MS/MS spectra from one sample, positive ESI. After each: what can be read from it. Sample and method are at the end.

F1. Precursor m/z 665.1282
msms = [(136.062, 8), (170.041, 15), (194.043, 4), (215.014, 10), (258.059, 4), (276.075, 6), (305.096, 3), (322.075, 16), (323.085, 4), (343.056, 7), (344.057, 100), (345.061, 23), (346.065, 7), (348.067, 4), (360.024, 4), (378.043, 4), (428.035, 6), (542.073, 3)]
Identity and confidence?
C22H30N2NaO20+; most likely C11H15NO10 as [2M+Na]+. No structure assigned. Likely class: Carboxylic acids and derivatives. This ion alone may not settle the call. Confidence 0.89. Eluted at 38 s.

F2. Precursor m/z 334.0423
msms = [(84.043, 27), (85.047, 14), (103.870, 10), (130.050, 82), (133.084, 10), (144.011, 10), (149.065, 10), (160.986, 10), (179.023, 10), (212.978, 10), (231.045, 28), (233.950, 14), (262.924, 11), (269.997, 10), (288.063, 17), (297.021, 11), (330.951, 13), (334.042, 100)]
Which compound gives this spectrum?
By mass alone: 130.050 C5H8NO3+, 84.043 C4H6NO+. Commonly read as 84.043 (glutamate or glutamine fragment), though other structures fit. No formula scored well. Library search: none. Eluted at 44 s.

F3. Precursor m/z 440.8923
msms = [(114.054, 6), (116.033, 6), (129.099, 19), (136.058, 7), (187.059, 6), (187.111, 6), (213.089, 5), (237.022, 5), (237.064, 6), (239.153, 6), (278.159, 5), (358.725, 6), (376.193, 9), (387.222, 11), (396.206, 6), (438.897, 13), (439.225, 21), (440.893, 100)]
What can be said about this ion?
By mass alone: 116.033 C4H6NO3+, 114.054 C5H8NO2+. No formula scored well. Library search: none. Eluted at 93 s.

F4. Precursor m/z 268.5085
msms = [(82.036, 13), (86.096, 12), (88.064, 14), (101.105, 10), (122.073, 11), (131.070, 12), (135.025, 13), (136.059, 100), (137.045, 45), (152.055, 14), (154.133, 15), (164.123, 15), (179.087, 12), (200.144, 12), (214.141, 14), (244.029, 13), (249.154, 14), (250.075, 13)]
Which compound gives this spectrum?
No formula scored well. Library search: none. Eluted at 96 s.

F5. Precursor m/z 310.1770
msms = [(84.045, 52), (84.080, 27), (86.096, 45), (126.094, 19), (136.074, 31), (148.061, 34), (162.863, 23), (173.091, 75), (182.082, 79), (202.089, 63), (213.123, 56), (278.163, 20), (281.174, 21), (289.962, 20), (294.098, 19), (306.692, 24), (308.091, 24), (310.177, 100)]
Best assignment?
By mass alone: 86.096 C5H12N+, 84.080 C5H10N+, 84.045 C4H6NO+. Commonly read as 86.096 (leucine or isoleucine immonium), 84.080 (lysine or pipecolate immonium), 84.045 (glutamate or glutamine fragment), though other structures fit. No formula scored well. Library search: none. Eluted at 98 s.

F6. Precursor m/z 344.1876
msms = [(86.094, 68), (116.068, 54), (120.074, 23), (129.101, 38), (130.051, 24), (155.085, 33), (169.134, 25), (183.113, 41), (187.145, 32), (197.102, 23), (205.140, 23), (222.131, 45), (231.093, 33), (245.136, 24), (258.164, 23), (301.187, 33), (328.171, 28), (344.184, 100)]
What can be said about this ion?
By mass alone: 155.085 C12H11+. No formula scored well. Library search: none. Eluted at 104 s.

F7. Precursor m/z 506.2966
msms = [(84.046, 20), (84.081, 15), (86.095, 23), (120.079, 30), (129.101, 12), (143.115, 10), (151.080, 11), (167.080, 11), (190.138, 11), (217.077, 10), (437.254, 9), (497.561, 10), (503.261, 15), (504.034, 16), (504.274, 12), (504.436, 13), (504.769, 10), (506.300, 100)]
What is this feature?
By mass alone: 86.095 C5H12N+, 84.081 C5H10N+. Commonly read as 86.095 (leucine or isoleucine immonium), 84.081 (lysine or pipecolate immonium), though other structures fit. No formula scored well. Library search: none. Eluted at 118 s.

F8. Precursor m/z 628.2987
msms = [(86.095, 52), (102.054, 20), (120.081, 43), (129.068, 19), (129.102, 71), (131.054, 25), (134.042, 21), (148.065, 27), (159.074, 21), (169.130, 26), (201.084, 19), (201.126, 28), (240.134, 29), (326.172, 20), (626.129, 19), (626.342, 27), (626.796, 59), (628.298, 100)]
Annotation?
By mass alone: 129.102 C6H13N2O+, 120.081 C8H10N+, 102.054 C4H8NO2+. Commonly read as 120.081 (phenylalanine immonium), though other structures fit. No formula scored well. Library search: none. Eluted at 124 s.

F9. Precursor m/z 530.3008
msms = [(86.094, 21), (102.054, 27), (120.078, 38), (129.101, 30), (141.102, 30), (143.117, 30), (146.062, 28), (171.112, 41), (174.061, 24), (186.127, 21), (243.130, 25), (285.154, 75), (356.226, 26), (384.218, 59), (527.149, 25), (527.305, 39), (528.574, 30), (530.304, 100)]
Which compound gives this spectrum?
By mass alone: 141.102 C7H13N2O+, 102.054 C4H8NO2+. No formula scored well. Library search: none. Eluted at 129 s.

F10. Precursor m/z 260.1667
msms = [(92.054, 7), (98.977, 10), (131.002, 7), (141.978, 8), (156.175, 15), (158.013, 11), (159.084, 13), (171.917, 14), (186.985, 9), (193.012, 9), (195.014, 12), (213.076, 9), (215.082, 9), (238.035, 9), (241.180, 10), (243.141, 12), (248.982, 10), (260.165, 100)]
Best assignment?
Losses from the precursor: NH3 to 243.141. Ion formula probably C13H26NO2S+. A better scan would help confirm this. Eluted at 179 s.

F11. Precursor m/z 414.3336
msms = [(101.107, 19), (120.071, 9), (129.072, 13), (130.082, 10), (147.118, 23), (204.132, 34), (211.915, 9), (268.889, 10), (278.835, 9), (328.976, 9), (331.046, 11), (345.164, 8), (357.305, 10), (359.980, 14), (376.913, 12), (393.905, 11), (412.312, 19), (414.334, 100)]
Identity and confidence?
By mass alone: 101.107 C5H13N2+. No formula scored well. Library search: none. Eluted at 193 s.

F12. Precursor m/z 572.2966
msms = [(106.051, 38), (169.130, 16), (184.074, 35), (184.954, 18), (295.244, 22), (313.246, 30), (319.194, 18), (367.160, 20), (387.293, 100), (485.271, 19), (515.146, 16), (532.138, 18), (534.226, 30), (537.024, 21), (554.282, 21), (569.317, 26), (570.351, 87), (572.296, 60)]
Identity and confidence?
Losses from the precursor: H2O to 554.282. Main product ions: 554.282 C28H45NO8P+, 184.074 C12H10NO+. Ion formula probably C28H47NO9P+. Eluted at 273 s.

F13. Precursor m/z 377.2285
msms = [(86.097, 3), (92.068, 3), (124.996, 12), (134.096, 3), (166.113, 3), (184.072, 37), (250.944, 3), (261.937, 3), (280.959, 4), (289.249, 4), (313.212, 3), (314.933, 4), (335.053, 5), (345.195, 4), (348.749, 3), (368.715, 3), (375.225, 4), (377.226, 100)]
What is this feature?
By mass alone: 134.096 C9H12N+, 86.097 C5H12N+. No formula scored well. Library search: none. Eluted at 278 s.

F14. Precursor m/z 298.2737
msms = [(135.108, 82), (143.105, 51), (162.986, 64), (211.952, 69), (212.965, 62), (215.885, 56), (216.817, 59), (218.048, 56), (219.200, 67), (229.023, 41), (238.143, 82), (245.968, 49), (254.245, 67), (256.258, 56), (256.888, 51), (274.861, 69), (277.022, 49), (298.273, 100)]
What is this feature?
Composition C18H36NO2+; not identified further. Much of the strong signal is not assigned to this ion. Eluted at 302 s.

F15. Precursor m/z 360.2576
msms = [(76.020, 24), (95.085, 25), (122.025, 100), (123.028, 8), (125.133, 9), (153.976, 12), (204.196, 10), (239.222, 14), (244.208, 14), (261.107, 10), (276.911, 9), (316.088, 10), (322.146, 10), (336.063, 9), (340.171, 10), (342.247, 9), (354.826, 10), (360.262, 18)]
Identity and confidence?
Fragment formulas: 244.208 C14H30NS+, 204.196 C11H26NO2+, 122.025 C3H8NO2S+, 95.085 C7H11+. Ion formula probably C19H38NO3S+. Likely class: Carboxylic acids and derivatives. Confidence 0.58. Eluted at 404 s.
Possible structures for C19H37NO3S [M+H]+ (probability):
0.39 N-palmitoyl-cysteine, CCCCCCCCCCCCCCCC(=O)NC(CS)C(=O)O
0.61 something else

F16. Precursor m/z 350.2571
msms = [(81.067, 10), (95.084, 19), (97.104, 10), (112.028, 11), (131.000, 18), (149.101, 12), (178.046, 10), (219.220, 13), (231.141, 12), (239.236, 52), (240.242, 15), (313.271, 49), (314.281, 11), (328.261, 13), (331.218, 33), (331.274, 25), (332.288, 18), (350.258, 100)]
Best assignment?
Losses from the precursor: HCl to 314.281. No formula scored well. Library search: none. Eluted at 408 s.

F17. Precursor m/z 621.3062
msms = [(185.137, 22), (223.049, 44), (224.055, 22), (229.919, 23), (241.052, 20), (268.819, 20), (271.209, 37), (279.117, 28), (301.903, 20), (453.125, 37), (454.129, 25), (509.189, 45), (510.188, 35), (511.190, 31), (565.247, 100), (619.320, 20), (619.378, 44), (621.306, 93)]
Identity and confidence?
Composition C33H51O7P2+; not identified further. A better scan would help confirm this. Eluted at 592 s.

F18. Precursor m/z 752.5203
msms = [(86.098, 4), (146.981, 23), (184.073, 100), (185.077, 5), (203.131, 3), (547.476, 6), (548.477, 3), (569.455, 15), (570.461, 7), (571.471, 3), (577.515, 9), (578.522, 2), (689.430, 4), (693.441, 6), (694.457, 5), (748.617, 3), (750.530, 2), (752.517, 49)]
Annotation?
Ion formula probably C40H76NNaO8P+. Likely class: Glycerophospholipids. A better scan would help confirm this. Confidence 0.87. Eluted at 649 s.

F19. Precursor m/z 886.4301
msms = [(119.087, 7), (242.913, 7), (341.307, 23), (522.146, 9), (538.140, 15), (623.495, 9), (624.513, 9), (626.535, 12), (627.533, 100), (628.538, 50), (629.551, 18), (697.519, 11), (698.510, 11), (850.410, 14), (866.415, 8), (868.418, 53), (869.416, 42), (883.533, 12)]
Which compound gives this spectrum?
Losses from the precursor: H2O to 868.418, 2 H2O to 850.410. No formula scored well. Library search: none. Eluted at 657 s.

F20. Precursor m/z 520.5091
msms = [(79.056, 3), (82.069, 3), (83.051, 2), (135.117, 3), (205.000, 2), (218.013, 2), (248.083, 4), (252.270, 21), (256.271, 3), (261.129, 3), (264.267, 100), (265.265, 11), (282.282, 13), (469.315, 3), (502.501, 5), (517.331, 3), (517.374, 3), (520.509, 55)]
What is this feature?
Composition C34H66NO2+; not identified further. A better scan would help confirm this. Confidence 0.96. Eluted at 742 s.

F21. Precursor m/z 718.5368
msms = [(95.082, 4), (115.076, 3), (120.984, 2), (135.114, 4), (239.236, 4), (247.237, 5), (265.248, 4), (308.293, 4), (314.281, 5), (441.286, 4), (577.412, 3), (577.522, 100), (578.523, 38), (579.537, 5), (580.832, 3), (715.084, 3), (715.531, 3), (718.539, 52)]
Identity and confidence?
Composition C39H77NO8P+; not identified further. A better scan would help confirm this. Eluted at 877 s.

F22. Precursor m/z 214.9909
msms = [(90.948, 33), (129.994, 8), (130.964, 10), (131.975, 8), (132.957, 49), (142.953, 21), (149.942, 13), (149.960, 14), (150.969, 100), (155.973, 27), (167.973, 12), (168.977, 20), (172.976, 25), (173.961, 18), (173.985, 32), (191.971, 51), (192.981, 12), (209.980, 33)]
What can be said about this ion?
Likely inorganic or metal-containing ion. Confidence 0.80. Eluted at 898 s.

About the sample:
Sample origin: Mus musculus
Acquired on: maXis
Sample: health: autism spectrum disorder model
Project: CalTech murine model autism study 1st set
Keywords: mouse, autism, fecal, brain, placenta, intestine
